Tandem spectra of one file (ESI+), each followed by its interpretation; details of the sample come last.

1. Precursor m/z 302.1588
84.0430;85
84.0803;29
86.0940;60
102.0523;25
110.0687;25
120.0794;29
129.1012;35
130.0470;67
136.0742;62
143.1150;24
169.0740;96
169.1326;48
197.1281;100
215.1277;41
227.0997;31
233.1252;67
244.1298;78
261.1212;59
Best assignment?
Fragments with one fitting formula: 84.0803 C5H10N+. Possible markers: 84.0803 (lysine or pipecolate immonium). RT 136 s.

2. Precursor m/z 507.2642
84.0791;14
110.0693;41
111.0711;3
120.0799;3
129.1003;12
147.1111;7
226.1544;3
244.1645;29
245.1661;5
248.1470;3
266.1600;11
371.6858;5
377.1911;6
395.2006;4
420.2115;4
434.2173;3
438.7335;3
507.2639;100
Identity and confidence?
Fragments with one fitting formula: 147.1111 C6H15N2O2+. RT 132 s.

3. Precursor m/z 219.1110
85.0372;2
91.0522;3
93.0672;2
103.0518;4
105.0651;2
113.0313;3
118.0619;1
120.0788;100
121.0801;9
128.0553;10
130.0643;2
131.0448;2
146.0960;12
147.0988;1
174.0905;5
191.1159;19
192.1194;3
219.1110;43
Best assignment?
The ion is C12H15N2O2+. This scan alone may not settle the call. Much of the strong signal is not assigned to this ion. RT 137 s.

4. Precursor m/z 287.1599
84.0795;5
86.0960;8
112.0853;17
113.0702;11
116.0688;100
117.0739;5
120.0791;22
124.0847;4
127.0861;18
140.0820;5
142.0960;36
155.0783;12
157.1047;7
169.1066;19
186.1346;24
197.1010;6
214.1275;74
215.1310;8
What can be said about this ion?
Best ion formula, uncertain: C13H23N2O5+. This spectrum alone may not be enough to confirm it. RT 141 s.

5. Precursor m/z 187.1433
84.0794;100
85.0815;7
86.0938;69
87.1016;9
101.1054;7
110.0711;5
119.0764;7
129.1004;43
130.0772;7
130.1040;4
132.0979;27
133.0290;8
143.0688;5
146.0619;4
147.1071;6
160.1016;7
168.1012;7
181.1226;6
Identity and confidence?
The ion is C9H19N2O2+. This scan alone may not settle the call. Much of the strong signal is not assigned to this ion. RT 135 s.

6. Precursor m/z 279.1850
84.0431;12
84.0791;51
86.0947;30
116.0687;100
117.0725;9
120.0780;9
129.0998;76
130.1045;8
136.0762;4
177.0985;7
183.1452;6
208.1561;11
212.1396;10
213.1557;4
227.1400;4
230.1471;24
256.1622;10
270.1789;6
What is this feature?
Best ion formula, uncertain: C19H23N2+. This scan alone may not settle the call. Much of the strong signal is not assigned to this ion. RT 133 s.

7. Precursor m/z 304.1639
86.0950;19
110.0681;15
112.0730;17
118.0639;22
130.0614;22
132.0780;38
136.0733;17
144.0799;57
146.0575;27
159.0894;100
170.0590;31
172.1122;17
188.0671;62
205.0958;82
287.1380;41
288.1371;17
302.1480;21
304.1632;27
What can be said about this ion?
[M+H]+ of C16H21N3O3; a weak lead is tryptophylvaline, CC(C)C(NC(=O)C(N)Cc1c[nH]c2ccccc12)C(=O)O or something close to it. Class: Carboxylic acids and derivatives. RT 134 s.
Annotated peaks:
- m/z 304.1632 C16H22N3O3+ (precursor)
- m/z 287.1380 C16H19N2O3+
- m/z 205.0958 C11H13N2O2+
- m/z 172.1122 C12H14N+
- m/z 170.0590 C11H8NO+
- m/z 144.0799 C10H10N+
- m/z 130.0614 C4H8N3O2+
- m/z 118.0639 C8H8N+
- m/z 86.0950 C5H12N+
Ranked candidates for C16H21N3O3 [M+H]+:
- tryptophylvaline, CC(C)C(NC(=O)C(N)Cc1c[nH]c2ccccc12)C(=O)O, p=0.54
- Val-trp, CC(C)C(N)C(=O)NC(Cc1c[nH]c2ccccc12)C(=O)O, p=0.11
- other, p=0.35

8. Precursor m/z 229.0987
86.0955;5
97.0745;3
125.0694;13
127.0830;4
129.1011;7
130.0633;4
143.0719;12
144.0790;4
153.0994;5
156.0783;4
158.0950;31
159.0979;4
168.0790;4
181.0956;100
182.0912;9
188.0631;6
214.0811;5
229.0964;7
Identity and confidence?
Ion C10H17N2O2S+, likely [M+H]+ of C10H16N2O2S; structure open. This scan alone may not settle the call. RT 133 s.
Annotated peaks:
- m/z 181.0956 C9H13N2O2+
- m/z 143.0719 C10H9N+•
- m/z 129.1011 C6H13N2O+
- m/z 125.0694 C6H9N2O+
- m/z 86.0955 C5H12N+
Ranked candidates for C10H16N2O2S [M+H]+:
- cyclo(methionylpropyl), CSCCC1NC(=O)C2CCCN2C1=O, p=0.18
- other, p=0.82

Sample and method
Species named by the depositors: Homo sapiens
Acquired on: maXis
Study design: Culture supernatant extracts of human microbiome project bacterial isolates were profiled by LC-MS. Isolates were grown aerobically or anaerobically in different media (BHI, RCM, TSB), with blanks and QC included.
Material: culture supernatant
Strain: Clostridium aldenense WAL-18727
Extract: SPE, 100% methanol elution
Method: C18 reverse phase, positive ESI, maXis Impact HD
Medium: brain heart infusion broth
Setting: anaerobic
Project: HMP cultures full set
